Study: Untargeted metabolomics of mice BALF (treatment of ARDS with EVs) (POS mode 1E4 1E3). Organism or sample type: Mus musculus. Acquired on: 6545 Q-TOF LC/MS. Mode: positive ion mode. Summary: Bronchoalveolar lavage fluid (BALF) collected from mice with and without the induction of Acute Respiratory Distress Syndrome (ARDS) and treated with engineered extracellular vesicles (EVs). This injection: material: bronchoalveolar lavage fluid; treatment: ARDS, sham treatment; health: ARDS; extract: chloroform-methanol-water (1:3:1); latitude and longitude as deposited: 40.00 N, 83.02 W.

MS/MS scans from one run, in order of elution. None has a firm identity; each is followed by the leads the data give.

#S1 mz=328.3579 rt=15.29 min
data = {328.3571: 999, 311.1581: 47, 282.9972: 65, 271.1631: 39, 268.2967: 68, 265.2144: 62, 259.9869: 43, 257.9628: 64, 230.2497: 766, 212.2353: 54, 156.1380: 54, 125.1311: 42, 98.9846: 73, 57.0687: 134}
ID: Tentative composition C21H46NO+. Estimated probability 0.83.
Assigned peaks: m/z 230.2497 C14H32NO+; m/z 328.3571 C21H46NO+ precursor

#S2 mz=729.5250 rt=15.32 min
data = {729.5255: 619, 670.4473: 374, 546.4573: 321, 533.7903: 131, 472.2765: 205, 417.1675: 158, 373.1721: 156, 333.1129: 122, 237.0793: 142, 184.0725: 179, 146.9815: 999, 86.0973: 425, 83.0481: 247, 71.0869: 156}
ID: Tentative composition C38H76NNaO8P+. The selected precursor is its M+1 isotope peak. Estimated probability 0.53.

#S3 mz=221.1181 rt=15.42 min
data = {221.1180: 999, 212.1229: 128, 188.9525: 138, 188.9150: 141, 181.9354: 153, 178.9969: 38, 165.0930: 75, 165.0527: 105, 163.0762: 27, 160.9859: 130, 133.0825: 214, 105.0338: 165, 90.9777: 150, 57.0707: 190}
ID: Ion C13H17O3+, likely [M+H]+ of C13H16O3; structure open.
